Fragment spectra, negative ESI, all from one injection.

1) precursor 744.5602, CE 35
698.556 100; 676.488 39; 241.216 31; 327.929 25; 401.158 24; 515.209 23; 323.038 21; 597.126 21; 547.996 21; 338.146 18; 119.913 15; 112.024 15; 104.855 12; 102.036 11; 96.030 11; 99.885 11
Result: Precursor loses CH2O2 to 698.556. The ion is C41H78NO10-. Likely class: Sphingolipids. A better scan would help confirm this. Retention time: 6.9 min.

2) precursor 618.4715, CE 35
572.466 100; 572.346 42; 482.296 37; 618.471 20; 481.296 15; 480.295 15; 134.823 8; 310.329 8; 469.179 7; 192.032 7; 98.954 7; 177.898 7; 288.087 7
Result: Precursor loses CH2O2 to 572.466. The ion is C37H64NO6-. The spectrum may be mixed. Retention time: 6.9 min.

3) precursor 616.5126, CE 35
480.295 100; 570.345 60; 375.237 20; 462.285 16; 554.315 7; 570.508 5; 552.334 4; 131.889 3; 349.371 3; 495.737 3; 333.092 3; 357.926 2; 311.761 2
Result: The ion is C35H70NO7-. A better scan would help confirm this. Some main peaks are unassigned, so the spectrum may be mixed. Retention time: 6.9 min.

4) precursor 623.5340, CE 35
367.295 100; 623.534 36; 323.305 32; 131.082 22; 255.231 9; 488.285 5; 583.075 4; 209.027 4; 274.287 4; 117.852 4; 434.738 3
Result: Fragments: 367.295 C21H39N2O3-, 323.305 C20H39N2O-, 255.231 C16H31O2-, 131.082 C5H11N2O2-. C37H71N2O5-; most likely C37H72N2O5 as [M-H]-. No structure assigned. Retention time: 7.0 min.
Structure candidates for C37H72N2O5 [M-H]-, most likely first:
- CCCCCCCCCCCCCCCC(=O)OC(CCCCCCCC)CCCCCCC(=O)NC(CCCN)C(=O)O, p=29%
- CCCCCCCCCCCCCCCC(=O)OC(CCCCCCCCCCCCC)CC(=O)NC(CCCN)C(=O)O, p=22%
- none of these, p=49%

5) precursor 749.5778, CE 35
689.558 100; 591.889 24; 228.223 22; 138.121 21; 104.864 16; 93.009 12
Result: Precursor loses C2H4O2 to 689.558. Fragment formulas: 689.558 C38H78N2O6P-, 93.009 C4HN2O-. Tentatively the lipid PE-Cer 36:0;O2 (C38H79N2O6P, [M+CH3COO]-). Retention time: 7.0 min.

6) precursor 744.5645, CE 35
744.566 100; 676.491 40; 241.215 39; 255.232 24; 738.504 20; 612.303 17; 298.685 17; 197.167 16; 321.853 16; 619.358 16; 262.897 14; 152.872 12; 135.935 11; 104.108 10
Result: The ion is C41H78NO10-. A better scan would help confirm this. Retention time: 7.0 min.

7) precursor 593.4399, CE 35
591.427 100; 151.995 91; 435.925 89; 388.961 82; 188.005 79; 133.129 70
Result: Tentative composition C35H61O7-. A better scan would help confirm this. Some main peaks are unassigned, so the spectrum may be mixed. Retention time: 7.0 min.

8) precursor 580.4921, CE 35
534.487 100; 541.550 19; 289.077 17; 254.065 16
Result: Precursor loses CH2O2 to 534.487. Tentative composition C35H66NO5-. Retention time: 7.0 min.

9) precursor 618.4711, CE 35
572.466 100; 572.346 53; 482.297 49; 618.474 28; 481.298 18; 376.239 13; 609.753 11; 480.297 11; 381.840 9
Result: Precursor loses CH2O2 to 572.466. The ion is C37H64NO6-. Some main peaks are unassigned, so the spectrum may be mixed. Retention time: 7.0 min.

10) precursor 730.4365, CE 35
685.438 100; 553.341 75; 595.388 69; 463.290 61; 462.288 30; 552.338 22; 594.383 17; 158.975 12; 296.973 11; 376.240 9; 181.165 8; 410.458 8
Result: Ranked ion formulas (unconfirmed): C37H64NO13- (86% of fragment height). Retention time: 7.0 min.

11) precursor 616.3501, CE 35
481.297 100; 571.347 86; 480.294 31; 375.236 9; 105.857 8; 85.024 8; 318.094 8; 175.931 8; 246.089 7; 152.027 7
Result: Ranked ion formulas (unconfirmed): C34H50NO9- (81% of fragment height). Retention time: 7.0 min.

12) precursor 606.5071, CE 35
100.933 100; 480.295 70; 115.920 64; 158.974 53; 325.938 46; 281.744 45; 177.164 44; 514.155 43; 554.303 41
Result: The ion is C37H68NO5-. A better scan would help confirm this. Some main peaks are unassigned, so the spectrum may be mixed. The spectrum may be mixed. Retention time: 7.1 min.

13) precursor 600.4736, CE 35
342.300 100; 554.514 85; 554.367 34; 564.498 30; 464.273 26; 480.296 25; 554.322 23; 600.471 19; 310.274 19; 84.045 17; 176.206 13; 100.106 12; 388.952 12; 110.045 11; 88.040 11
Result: Precursor loses HCl to 564.498. Retention time: 7.1 min.

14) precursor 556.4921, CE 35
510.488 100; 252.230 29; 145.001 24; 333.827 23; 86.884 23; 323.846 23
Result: Precursor loses CH2O2 to 510.488. Peaks explained: 510.488 C32H64NO3-, 252.230 C16H30NO-. Tentative composition C33H66NO5-. Retention time: 7.1 min.

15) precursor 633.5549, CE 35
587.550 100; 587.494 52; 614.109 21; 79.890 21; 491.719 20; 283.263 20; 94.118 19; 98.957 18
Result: Precursor loses CH2O2 to 587.550. Assigned ions: 587.550 C38H71N2O2-, 283.263 C18H35O2-. Tentative composition C39H73N2O4-. Retention time: 7.1 min.

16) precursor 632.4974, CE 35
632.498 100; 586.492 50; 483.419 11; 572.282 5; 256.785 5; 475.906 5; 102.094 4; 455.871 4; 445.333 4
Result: Precursor loses CH2O2 to 586.492. Ranked ion formulas (unconfirmed): C35H71NO6P- (53% of fragment height); C37H66N3O5- (53% of fragment height). Retention time: 7.1 min.

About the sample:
Sample origin: Homo sapiens
Acquired on: Obitrap ID-X Tribrid
Decomposition stage: Skeletonised
Material: tibial bone
Method: HILIC, negative ESI, metabolomics
Clinical group: deceased body donor
Time: 219 days post-mortem
Study: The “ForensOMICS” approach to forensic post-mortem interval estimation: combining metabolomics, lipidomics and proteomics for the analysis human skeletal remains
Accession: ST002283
